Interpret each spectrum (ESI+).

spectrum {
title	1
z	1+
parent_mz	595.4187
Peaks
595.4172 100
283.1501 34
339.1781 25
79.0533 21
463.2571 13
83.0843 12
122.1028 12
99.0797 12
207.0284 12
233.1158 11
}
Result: By mass alone: 83.0843 C6H11+. No formula scored well. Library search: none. RT 341 s.

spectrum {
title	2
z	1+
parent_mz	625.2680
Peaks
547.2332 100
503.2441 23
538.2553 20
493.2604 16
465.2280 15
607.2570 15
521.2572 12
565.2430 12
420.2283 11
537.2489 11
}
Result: Best ion formula, uncertain: C35H37N4O7+. Estimated probability 0.80. RT 280 s.
Peak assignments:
- m/z 607.2570 C35H35N4O6+ (loss of H2O)
- m/z 565.2430 C33H33N4O5+ (loss of C2H4O2)
- m/z 547.2332 C33H31N4O4+ (loss of C2H6O3)
- m/z 537.2489 C32H33N4O4+ (loss of C3H4O3)
- m/z 521.2572 C32H33N4O3+

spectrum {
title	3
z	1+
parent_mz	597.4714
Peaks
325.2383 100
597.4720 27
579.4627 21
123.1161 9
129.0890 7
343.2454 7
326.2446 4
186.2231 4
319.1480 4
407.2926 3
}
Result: Best ion formula, uncertain: C35H65O7+. Estimated probability 0.61. RT 417 s.
Peak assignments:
- m/z 597.4720 precursor
- m/z 579.4627 C35H63O6+ (loss of H2O)
- m/z 343.2454 C19H35O5+
- m/z 325.2383 C19H33O4+
- m/z 123.1161 C9H15+

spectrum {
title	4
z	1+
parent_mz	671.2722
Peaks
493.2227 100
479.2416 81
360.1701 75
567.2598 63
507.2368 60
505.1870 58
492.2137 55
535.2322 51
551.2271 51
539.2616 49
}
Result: No formula scored well. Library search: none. RT 231 s.

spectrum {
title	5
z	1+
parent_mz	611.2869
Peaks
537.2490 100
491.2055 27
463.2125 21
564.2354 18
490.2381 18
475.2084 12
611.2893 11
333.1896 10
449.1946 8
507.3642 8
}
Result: Likely formula C35H38N4O6 ([M+H]+, ion C35H39N4O6+). Estimated probability 0.90. RT 343 s.
Peak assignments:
- m/z 611.2893 precursor
- m/z 537.2490 C32H33N4O4+ (loss of C3H6O2)
- m/z 491.2055 C30H27N4O3+
- m/z 490.2381 C33H32NO3+
- m/z 333.1896 C17H25N4O3+
Ranked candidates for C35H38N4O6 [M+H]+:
- 41% CCC1c2cc3[nH]c4c(c3C)C(=O)C(C(=O)OC)c4c3nc(cc4[nH]c(cc(n2)C1C)c(C(C)=O)c4C)C(C)C3CCC(=O)O
- 7% CCc1c(C=O)c2[nH]c1=Cc1[nH]c3c(c1C)C(=O)C(C(=O)OC)C3=C1NC(=Cc3[nH]c(c(C)c3C)C=2)C(C)C1CCC(=O)OC
- 4% CCc1c(C)c2[nH]c1=Cc1[nH]c3c(c1C)C(=O)C(C(=O)OC)C3=C1NC(=Cc3[nH]c(c(C=O)c3C)C=2)C(C)C1CCC(=O)OC
- 4% CCc1c2[nH]c(c1C)C=C1NC(=C3c4[nH]c(c(C)c4C(=O)C3C(=O)OC)C=c3[nH]c(c(C=O)c3CC)=C2)C(CCC(=O)O)C1C
- 44% not listed

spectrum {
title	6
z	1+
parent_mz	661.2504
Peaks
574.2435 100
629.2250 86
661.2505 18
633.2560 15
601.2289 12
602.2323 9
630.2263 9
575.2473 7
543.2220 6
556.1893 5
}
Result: Mass differences fit CO to 633.2560, CH4O to 629.2250, C2H4O2 to 601.2289. Candidate ion formulas, none certain: C33H41O14+ 0.22. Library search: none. RT 224 s.

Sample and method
Sample origin: Thapsia garganica
Preparation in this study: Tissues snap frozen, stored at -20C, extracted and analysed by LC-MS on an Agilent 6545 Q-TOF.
Data set: Thapsia Chemical Defense
Tags: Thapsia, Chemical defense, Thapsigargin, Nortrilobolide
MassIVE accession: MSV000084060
